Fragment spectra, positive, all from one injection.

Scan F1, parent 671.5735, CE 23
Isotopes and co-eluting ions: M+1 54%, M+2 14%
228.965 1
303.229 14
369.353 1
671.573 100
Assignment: Likely the lipid CE 18:2 (C45H76O2, [M+Na]+). This ion alone may not settle the call. Observed at 11.9 min.
Peak formulas, by exact mass: m/z 303.229 C18H32NaO2+; m/z 671.573 precursor

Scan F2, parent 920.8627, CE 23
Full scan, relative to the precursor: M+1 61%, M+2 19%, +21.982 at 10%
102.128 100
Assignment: Ion formula probably C58H114NO6+. Observed at 12.0 min.

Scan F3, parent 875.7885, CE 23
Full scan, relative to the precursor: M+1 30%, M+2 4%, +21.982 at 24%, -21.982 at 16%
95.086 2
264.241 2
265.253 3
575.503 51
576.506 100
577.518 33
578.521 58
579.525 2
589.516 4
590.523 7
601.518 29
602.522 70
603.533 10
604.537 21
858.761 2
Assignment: Composition C55H104NO6+; not identified further. What was isolated is the M+1 isotope of that ion. Observed at 11.9 min.

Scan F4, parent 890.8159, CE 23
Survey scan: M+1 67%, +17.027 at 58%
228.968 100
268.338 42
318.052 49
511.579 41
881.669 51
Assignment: Ion formula probably C56H108NO6+. Much of the strong signal is not assigned to this ion. Observed at 11.9 min.

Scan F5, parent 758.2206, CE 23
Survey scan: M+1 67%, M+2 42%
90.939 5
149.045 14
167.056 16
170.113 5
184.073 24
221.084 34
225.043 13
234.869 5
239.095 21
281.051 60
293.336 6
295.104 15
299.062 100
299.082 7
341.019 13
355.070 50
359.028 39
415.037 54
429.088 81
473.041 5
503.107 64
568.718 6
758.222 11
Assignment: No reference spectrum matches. No formula scored well. Observed at 11.6 min.

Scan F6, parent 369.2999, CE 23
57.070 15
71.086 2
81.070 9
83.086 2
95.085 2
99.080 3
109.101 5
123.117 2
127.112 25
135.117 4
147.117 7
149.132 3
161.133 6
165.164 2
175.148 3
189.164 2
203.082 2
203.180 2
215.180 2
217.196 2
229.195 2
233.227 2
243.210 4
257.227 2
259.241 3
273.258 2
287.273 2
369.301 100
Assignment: Ion formula probably C22H41O4+. The spectrum may be mixed. Observed at 11.8 min.
Peak formulas, by exact mass: m/z 57.070 C4H9+; m/z 71.086 C5H11+; m/z 81.070 C6H9+; m/z 83.086 C6H11+; m/z 95.085 C7H11+; m/z 99.080 C6H11O+; m/z 109.101 C8H13+; m/z 123.117 C9H15+; m/z 127.112 C8H15O+; m/z 135.117 C10H15+; m/z 147.117 C11H15+; m/z 149.132 C11H17+; m/z 161.133 C12H17+; m/z 165.164 C12H21+; m/z 175.148 C13H19+; m/z 189.164 C14H21+; m/z 233.227 C17H29+; m/z 257.227 C19H29+; m/z 259.241 C19H31+; m/z 273.258 C20H33+ (loss of C2H8O4); m/z 287.273 C21H35+ (loss of CH6O4); m/z 369.301 precursor

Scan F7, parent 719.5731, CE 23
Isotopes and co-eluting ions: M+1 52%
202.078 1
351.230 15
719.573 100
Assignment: Likely the lipid CE 22:6 (C49H76O2, [M+Na]+). This ion alone may not settle the call. Observed at 11.7 min.
Peak formulas, by exact mass: m/z 351.230 C22H32NaO2+; m/z 719.573 precursor

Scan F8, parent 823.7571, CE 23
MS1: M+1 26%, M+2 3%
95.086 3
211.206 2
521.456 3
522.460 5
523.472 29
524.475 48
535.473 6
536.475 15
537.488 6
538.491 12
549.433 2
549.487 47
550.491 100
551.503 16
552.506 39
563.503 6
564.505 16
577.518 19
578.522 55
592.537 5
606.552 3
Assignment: Composition C51H100NO6+; not identified further. What was isolated is the M+1 isotope of that ion. Observed at 11.7 min.

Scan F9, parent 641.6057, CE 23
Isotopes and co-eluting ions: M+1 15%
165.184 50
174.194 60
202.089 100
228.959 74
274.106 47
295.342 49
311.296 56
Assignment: Ion formula probably C43H78NO2+. What was isolated is the M+1 isotope of that ion. Observed at 11.8 min.

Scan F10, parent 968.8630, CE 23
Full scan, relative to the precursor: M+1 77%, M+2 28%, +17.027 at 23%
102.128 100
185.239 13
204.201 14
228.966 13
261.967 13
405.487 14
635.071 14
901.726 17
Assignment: Ion formula probably C62H114NO6+. Observed at 11.8 min.

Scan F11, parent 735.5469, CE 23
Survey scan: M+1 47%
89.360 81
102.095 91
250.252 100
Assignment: Ion formula probably C49H76KO2+. This ion alone may not settle the call. Observed at 11.7 min.

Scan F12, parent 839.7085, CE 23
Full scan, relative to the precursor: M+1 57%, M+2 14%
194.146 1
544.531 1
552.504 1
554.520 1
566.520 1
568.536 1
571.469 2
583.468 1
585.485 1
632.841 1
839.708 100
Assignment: Ion formula probably C52H96NaO6+. Observed at 11.7 min.

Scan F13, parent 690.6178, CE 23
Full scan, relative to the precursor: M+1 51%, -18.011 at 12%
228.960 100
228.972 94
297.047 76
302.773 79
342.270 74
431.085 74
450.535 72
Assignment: Ion formula probably C47H80NO2+. This scan alone may not settle the call. Much of the strong signal is not assigned to this ion. Observed at 11.8 min.

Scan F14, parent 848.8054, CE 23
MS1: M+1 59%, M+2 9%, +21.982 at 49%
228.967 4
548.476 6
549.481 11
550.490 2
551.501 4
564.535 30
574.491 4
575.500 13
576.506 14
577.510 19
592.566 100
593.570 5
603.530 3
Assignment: Ion formula probably C54H106NO5+. Observed at 11.7 min.
Peak formulas, by exact mass: m/z 564.535 C36H70NO3+; m/z 592.566 C38H74NO3+

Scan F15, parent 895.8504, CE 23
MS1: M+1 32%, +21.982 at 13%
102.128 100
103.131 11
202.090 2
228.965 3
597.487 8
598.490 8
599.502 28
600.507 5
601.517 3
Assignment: Ion formula probably C56H112NO6+. What was isolated is the M+1 isotope of that ion. Observed at 11.9 min.

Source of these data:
Sample origin: Homo sapiens
MS platform: Thermo Orbitrap Exploris 240
Preparation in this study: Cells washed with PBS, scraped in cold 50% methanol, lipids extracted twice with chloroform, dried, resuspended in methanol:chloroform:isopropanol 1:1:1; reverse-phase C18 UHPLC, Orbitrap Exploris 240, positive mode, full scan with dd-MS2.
Time: 48 hours post infection
Material: cultured fibroblast cells
Treatment: HCMV infection (TB40/E-GFP)
Strain: HFF-hTERT fibroblasts
Run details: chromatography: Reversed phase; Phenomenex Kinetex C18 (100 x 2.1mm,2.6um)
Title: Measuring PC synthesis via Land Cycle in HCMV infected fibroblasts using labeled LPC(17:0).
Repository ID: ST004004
